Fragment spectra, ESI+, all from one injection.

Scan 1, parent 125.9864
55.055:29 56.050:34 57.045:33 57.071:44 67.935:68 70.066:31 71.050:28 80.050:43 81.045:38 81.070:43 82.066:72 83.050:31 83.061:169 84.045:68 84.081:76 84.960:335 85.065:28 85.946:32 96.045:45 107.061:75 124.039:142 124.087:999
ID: No formula scored well. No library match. Eluted at 0.9 min.

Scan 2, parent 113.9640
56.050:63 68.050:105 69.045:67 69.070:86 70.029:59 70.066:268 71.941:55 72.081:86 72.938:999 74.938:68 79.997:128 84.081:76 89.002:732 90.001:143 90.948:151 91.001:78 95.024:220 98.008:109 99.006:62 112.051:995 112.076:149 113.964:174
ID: No formula scored well. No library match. Eluted at 1.0 min.

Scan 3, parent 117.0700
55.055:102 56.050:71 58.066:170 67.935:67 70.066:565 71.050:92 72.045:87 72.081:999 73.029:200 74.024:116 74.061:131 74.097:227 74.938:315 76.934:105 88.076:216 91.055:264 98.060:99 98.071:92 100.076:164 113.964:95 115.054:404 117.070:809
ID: Small ions: 115.054 C9H7+, 91.055 C7H7+, 55.055 C4H7+. Often a marker: 91.055 (benzyl or tropylium); isomers are possible. No formula scored well. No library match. Eluted at 1.0 min.

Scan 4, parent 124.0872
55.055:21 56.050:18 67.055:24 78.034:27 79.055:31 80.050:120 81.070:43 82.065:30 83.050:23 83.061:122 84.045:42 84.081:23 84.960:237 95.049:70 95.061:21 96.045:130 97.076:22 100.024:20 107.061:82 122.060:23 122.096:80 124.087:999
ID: Composition C6H10N3+; not identified further. Eluted at 1.0 min.

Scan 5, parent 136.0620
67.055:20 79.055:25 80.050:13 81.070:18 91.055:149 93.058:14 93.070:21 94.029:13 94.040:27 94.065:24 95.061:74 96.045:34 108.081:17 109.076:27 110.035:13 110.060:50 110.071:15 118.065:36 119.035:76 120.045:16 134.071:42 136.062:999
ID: Best ion formula, uncertain: C5H6N5+. Eluted at 1.0 min.

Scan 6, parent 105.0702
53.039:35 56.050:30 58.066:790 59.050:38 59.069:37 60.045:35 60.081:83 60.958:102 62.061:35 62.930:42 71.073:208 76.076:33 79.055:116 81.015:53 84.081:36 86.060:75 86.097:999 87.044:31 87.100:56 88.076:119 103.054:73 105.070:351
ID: Small ions: 103.054 C8H7+, 79.055 C6H7+. No formula scored well. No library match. Eluted at 1.0 min.

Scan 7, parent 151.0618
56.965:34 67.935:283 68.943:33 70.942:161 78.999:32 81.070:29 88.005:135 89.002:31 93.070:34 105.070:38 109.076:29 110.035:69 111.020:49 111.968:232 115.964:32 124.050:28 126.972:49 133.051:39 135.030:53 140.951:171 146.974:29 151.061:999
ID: Best ion formula, uncertain: C6H7N4O+. Eluted at 1.0 min.

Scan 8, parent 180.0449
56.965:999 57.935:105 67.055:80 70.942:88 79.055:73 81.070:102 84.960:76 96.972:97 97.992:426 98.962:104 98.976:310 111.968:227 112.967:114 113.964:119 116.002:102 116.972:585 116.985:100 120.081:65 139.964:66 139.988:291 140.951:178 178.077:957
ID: No formula scored well. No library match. Eluted at 1.0 min.

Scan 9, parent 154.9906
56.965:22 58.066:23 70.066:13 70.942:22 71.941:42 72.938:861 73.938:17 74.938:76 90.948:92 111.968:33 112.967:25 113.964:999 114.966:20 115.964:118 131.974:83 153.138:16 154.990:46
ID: Likely inorganic or metal-containing ion. (p = 0.80). Eluted at 1.0 min.

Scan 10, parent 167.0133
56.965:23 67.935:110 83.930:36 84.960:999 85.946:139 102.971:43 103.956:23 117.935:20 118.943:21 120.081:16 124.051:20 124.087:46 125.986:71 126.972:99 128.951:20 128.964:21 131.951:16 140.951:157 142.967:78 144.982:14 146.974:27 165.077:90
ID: Likely inorganic or metal-containing ion. (p = 0.65). Eluted at 1.0 min.

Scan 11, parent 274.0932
56.965:264 58.066:166[C3H8N+] 60.045:351[C2H6NO+] 67.055:154[C5H7+] 69.034:158[C4H5O+] 70.066:351[C4H8N+] 72.081:256[C4H10N+] 84.081:338[C5H10N+ loss of C6H6O7] 84.960:251 86.097:172[C5H12N+ loss of C6H4O7] 95.049:199[C6H7O+ loss of C5H9NO6] 108.044:218[C6H6NO+ loss of C5H10O6] 110.060:155[C6H8NO+ loss of C5H8O6] 121.028:999[C7H5O2+ loss of C4H11NO5] 150.055:169[C8H8NO2+ loss of C3H8O5] 151.039:200[C8H7O3+ loss of C3H9NO4] 167.034:421[C8H7O4+ loss of C3H9NO3] 168.925:164 179.034:175[C9H7O4+ loss of C2H9NO3] 191.941:156 197.044:367[C9H9O5+ loss of C2H7NO2] 274.091:471[C11H16NO7+ (precursor)]
ID: Best ion formula, uncertain: C11H16NO7+. (p = 0.86). Eluted at 1.0 min.

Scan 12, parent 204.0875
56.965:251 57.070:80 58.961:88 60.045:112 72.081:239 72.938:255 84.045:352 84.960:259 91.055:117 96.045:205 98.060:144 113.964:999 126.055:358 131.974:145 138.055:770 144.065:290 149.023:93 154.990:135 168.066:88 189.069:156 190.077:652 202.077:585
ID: Small ions: 144.065 C6H10NO3+, 98.060 C5H8NO+, 96.045 C5H6NO+, 84.045 C4H6NO+, 72.081 C4H10N+, 60.045 C2H6NO+, 57.070 C4H9+. Often a marker: 84.045 (glutamate or glutamine fragment); isomers are possible. No formula scored well. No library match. Eluted at 1.0 min.

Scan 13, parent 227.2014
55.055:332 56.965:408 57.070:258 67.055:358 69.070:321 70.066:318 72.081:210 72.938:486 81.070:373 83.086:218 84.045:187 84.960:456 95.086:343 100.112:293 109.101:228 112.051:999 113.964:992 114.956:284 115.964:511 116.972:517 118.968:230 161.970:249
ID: Small ions: 109.101 C8H13+, 95.086 C7H11+, 83.086 C6H11+, 81.070 C6H9+, 69.070 C5H9+, 67.055 C5H7+, 57.070 C4H9+, 55.055 C4H7+. No formula scored well. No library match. Eluted at 1.0 min.

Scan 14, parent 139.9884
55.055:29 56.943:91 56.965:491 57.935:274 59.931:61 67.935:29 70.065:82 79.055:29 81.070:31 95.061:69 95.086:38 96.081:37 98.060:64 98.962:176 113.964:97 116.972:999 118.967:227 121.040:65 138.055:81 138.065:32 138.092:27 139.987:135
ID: Likely inorganic or metal-containing ion. (p = 0.80). Eluted at 1.0 min.

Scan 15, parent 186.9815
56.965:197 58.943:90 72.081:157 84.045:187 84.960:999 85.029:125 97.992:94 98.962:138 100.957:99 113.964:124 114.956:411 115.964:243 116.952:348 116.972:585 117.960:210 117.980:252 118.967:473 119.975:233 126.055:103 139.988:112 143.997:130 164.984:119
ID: Likely inorganic or metal-containing ion. (p = 0.80). Eluted at 1.0 min.

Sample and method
Instrument: Q Exactive Plus
Run details: method: C8 reverse phase, positive mode ddMS2, Q Exactive Plus; run type: standard
Title: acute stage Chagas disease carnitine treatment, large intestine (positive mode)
